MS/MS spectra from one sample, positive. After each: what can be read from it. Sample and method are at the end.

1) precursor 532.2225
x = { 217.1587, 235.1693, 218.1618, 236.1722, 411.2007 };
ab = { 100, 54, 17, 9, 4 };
Ion formula probably C24H38NO10S+. Retention 4.6 min.
Peak formulas, by exact mass: 217.1587: C15H21O+; 235.1693: C15H23O2+

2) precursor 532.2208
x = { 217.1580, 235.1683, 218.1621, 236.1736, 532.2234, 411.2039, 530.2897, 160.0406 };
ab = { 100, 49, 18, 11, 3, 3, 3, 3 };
Ion formula probably C24H38NO10S+. Retention 4.6 min.
Peak formulas, by exact mass: 217.1580: C15H21O+; 235.1683: C15H23O2+; 532.2234: precursor

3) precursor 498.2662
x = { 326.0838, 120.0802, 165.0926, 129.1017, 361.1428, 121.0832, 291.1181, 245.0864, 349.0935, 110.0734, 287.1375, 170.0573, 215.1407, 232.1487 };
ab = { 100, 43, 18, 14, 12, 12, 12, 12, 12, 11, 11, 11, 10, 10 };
Small ions: 120.0802 C8H10N+. Often a marker: 120.0802 (phenylalanine immonium); isomers are possible. Formula: undetermined. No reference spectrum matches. Retention 4.6 min.

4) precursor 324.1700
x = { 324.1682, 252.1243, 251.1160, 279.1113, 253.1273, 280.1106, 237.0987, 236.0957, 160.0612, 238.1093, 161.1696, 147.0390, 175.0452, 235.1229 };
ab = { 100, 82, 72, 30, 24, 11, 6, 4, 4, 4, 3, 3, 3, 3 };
Ion C19H22N3O2+, likely [M+H]+ of C19H21N3O2; structure open. A better scan would help confirm this. Retention 4.7 min.
Peak formulas, by exact mass: 251.1160: C16H15N2O+ (loss of C3H7NO); 252.1243: C16H16N2O+•; 279.1113: C17H15N2O2+ (loss of C2H7N); 324.1682: precursor
Candidates for C19H21N3O2 [M+H]+, with the chance of each: COc1ccc(-c2nc3ccc(C)cn3c2CC(=O)N(C)C)cc1 (17%); Cc1ccc(-c2[nH]c3cc(=O)c(C)cn3c2CC(=O)N(C)C)cc1 (4%); other (79%)

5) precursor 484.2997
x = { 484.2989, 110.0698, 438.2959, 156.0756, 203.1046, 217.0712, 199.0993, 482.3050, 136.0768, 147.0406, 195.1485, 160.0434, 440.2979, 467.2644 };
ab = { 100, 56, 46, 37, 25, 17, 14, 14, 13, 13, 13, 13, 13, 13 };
Small ions: 156.0756 C6H10N3O2+. Formula: undetermined. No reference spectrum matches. Retention 4.7 min.

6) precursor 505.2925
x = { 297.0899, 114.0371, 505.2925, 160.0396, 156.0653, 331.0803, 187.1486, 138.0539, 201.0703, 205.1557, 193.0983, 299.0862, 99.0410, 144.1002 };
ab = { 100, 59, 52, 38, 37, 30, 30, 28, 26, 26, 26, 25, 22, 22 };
Small ions: 156.0653 C7H10NO3+. Formula: undetermined. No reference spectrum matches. Retention 4.8 min.

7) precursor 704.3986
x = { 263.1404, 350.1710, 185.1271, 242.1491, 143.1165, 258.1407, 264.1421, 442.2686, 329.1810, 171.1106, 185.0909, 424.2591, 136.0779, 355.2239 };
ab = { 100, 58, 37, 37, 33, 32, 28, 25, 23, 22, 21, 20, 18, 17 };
Ion C34H54N7O9+, likely [M+H]+ of C34H53N7O9; structure open. Likely class: Polypeptides. A better scan would help confirm this. Retention 4.9 min.
Peak formulas, by exact mass: 143.1165: C7H15N2O+; 185.0909: C8H13N2O3+; 185.1271: C9H17N2O2+; 242.1491: C11H20N3O3+; 258.1407: C6H20N5O6+; 263.1404: C17H17N3+•; 424.2591: C25H34N3O3+; 442.2686: C25H36N3O4+

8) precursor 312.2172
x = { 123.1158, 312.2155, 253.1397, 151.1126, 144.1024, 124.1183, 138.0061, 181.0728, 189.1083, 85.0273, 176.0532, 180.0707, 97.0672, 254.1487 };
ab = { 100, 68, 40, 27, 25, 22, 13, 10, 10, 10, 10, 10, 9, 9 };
Ion C17H30NO4+, likely [M+H]+ of C17H29NO4; structure open. Retention 4.9 min.

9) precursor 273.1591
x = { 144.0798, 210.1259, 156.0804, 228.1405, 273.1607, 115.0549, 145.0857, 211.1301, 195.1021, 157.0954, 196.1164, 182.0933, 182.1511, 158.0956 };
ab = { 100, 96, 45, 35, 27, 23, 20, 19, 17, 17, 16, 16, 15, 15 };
Ion formula probably C16H21N2O2+. Retention 5.0 min.

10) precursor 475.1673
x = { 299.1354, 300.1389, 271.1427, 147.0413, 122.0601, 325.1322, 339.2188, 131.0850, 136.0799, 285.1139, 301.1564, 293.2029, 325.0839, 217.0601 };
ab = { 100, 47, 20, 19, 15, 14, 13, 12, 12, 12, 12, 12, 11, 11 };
Mass differences fit C6H8O6 to 299.1354. Small ions: 131.0850 C10H11+, 122.0601 C7H8NO+. Formula: undetermined. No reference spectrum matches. Retention 5.1 min.

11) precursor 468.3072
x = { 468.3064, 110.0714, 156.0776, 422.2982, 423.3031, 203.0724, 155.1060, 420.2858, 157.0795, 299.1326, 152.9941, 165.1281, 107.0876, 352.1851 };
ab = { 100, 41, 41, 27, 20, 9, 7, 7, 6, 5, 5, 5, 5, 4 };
Ion formula probably C24H42N3O6+. Retention 5.2 min.
Peak formulas, by exact mass: 110.0714: C5H8N3+; 155.1060: C9H15O2+; 203.0724: C15H9N+•; 352.1851: C17H26N3O5+; 420.2858: C23H38N3O4+ (loss of CH4O2); 422.2982: C23H40N3O4+ (loss of CH2O2); 468.3064: precursor

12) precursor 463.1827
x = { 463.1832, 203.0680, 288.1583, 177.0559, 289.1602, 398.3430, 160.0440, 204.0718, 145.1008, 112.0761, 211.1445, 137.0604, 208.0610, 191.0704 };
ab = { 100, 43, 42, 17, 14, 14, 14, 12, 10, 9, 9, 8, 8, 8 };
[M+Na]+ of C24H28N2O6, probably Diferuloyl putrescine, COc1cc(C=CC(=O)NCCCCNC(=O)C=Cc2ccc(O)c(OC)c2)ccc1O. Likely class: Cinnamic acids and derivatives. Another ion of the same compound would help confirm this. Retention 5.3 min.
Peak formulas, by exact mass: 112.0761: C6H10NO+; 145.1008: C11H13+; 177.0559: C13H7N+•; 191.0704: C11H11O3+; 203.0680: C10H12NaO3+; 208.0610: C11H9N2NaO+•; 288.1583: C17H22NO3+; 463.1832: precursor

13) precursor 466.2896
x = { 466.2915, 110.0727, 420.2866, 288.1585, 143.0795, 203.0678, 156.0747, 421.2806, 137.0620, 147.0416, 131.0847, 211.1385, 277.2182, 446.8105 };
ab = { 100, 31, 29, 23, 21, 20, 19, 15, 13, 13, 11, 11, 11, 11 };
Small ions: 131.0847 C10H11+. Formula: undetermined. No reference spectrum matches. Retention 5.4 min.

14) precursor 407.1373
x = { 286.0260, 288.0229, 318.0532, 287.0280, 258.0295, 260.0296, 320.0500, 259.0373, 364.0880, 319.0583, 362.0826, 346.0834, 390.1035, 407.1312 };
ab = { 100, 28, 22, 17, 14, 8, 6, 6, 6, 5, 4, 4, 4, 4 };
[M+H]+ of C20H23ClN2O5, probably Amlodipine metabolite M9, CCOC(=O)c1c(COCCN)nc(C)c(C(=O)OC)c1-c1ccccc1Cl. Much of the strong signal is not assigned to this ion. Retention 5.5 min.

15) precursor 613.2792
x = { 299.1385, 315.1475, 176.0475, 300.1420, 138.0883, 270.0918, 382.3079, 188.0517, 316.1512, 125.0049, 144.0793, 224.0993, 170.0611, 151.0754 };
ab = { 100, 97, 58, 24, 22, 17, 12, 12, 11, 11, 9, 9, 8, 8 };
Small ions: 151.0754 C9H11O2+. Formula: undetermined. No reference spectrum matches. Retention 5.5 min.

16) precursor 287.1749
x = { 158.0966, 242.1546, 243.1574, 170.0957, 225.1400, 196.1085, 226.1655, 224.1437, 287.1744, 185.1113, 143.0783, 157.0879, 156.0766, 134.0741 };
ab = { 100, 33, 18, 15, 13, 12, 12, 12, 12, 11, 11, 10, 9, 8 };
Ion C17H23N2O2+, likely [M+H]+ of C17H22N2O2; structure open. Retention 5.5 min.
Peak formulas, by exact mass: 158.0966: C11H12N+; 170.0957: C12H12N+; 224.1437: C16H18N+ (loss of CH5NO2); 287.1744: precursor

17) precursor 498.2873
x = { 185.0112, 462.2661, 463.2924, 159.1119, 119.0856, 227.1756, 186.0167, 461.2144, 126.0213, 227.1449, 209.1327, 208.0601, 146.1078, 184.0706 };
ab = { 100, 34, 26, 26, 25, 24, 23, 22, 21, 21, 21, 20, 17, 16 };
Ion formula probably C26H44NO6S+. Retention 5.5 min.

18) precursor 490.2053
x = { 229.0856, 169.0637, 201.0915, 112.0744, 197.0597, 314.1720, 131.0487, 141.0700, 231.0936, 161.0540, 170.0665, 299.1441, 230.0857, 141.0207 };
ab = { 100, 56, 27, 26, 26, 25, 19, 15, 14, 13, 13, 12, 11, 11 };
Ion C25H32NO9+, likely [M+H]+ of C25H31NO9; structure open. A better scan would help confirm this. Retention 5.6 min.
Peak formulas, by exact mass: 112.0744: C6H10NO+; 131.0487: C9H7O+; 141.0700: C11H9+; 169.0637: C12H9O+; 197.0597: C13H9O2+; 229.0856: C14H13O3+; 230.0857: C6H16NO8+; 314.1720: C16H26O6+•
Candidates for C25H31NO9 [M+H]+, with the chance of each: COc1cc(C=CC=CC=CC(=O)N2CCCCC2)ccc1OC1OC(C(=O)O)C(O)C(O)C1O (in silico) (10%); other (90%)

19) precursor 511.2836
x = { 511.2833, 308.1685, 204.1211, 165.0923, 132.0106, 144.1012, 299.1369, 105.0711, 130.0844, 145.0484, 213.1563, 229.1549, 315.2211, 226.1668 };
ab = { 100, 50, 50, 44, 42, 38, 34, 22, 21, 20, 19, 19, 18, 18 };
Ion formula probably C26H43N2O6S+. A better scan would help confirm this. Retention 5.7 min.

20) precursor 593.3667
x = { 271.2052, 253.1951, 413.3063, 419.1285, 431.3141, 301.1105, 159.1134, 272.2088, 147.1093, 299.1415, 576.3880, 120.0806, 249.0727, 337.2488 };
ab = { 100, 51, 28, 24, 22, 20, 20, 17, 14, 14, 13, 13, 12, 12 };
Mass differences fit C6H10O5 to 431.3141. Small ions: 120.0806 C8H10N+. Formula: undetermined. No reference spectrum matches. Retention 5.8 min.

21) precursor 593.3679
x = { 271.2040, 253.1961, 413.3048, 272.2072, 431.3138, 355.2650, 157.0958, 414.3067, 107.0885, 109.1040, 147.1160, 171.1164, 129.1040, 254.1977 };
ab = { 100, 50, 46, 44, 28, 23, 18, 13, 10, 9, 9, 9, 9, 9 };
Composition C33H53O9+; not identified further. A better scan would help confirm this. Retention 5.8 min.
Peak formulas, by exact mass: 147.1160: C11H15+; 171.1164: C13H15+; 271.2040: C19H27O+; 413.3048: C27H41O3+; 431.3138: C27H43O4+
Candidates for C33H52O9 [M+H]+, with the chance of each: CC1C2C(CC3C4CC=C5CC(O)CCC5(C)C4CCC32C)OC12CCC(C)(COC1OC(CO)C(O)C(O)C1O)O2 (12%); other (88%)

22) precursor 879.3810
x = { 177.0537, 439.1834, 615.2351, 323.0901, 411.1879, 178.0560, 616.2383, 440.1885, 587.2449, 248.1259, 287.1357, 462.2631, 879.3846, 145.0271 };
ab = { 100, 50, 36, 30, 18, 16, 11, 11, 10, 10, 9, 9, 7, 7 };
Ion C48H55N4O12+, likely [M+H]+ of C48H54N4O12; structure open. Retention 5.9 min.
Peak formulas, by exact mass: 145.0271: C9H5O2+; 177.0537: C10H9O3+; 439.1834: C24H27N2O6+; 615.2351: C39H35O7+; 879.3846: precursor

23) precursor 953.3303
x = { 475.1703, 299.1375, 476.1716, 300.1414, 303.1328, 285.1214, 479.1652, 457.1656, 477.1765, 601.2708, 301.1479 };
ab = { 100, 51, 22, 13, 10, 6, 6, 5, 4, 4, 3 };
Ion C45H53N4O19+, likely [M+H]+ of C45H52N4O19; structure open. Retention 5.9 min.
Peak formulas, by exact mass: 285.1214: C16H17N2O3+; 299.1375: C17H19N2O3+; 303.1328: C16H19N2O4+; 475.1703: C23H27N2O9+; 479.1652: C22H27N2O10+

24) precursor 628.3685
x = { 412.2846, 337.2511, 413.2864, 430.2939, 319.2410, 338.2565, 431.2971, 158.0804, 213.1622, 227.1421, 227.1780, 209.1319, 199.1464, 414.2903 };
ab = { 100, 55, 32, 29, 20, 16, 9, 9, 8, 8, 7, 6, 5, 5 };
Ion C32H54NO11+, likely [M+H]+ of C32H53NO11; structure open. Retention 5.9 min.

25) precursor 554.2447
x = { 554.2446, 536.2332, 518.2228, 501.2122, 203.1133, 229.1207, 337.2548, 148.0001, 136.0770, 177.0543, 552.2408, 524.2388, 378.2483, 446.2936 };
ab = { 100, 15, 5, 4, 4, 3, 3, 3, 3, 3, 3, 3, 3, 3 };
Mass differences fit H2O to 536.2332, 2 H2O to 518.2228. Formula: undetermined. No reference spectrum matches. Retention 5.9 min.

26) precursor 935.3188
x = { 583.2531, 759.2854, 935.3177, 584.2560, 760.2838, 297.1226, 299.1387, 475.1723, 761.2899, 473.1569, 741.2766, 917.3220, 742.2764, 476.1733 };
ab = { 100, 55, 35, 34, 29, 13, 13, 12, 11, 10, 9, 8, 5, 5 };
Ion formula probably C45H51N4O18+. Retention 6.0 min.
Peak formulas, by exact mass: 297.1226: C17H17N2O3+; 299.1387: C17H19N2O3+; 759.2854: C39H43N4O12+; 760.2838: C43H42N3O10+; 935.3177: precursor

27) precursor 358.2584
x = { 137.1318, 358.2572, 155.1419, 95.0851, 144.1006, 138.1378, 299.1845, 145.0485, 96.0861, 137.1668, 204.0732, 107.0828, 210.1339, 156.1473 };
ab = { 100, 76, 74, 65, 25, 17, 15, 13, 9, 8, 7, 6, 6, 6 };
Ion C19H36NO5+, likely [M+H]+ of C19H35NO5; structure open. Retention 6.0 min.
Peak formulas, by exact mass: 95.0851: C7H11+; 137.1318: C10H17+; 144.1006: C7H14NO2+; 145.0485: C6H9O4+; 155.1419: C10H19O+; 210.1339: C8H20NO5+; 299.1845: C16H27O5+ (loss of C3H9N); 358.2572: precursor

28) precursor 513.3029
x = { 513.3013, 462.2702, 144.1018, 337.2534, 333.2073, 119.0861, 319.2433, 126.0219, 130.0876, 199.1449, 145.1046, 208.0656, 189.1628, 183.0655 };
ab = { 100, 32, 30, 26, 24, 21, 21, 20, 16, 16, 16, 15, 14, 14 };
Small ions: 144.1018 C7H14NO2+. Formula: undetermined. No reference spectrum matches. Retention 6.2 min.

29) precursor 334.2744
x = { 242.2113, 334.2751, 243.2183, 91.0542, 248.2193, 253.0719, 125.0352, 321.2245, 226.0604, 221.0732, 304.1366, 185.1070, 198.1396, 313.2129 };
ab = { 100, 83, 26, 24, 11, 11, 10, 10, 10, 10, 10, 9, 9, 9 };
Small ions: 91.0542 C7H7+. Often a marker: 91.0542 (benzyl or tropylium); isomers are possible. Ranked ion formulas (unconfirmed): C21H36NO2+ 0.27. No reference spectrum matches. Retention 6.2 min.

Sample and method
The study covers: Homo sapiens, Rattus norvegicus
Instrument: maXis
Preparation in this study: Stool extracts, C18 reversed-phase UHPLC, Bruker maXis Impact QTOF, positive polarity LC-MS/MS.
Material: stool
Method: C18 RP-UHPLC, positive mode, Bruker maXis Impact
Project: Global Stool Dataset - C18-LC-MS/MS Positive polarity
Tags: Stool
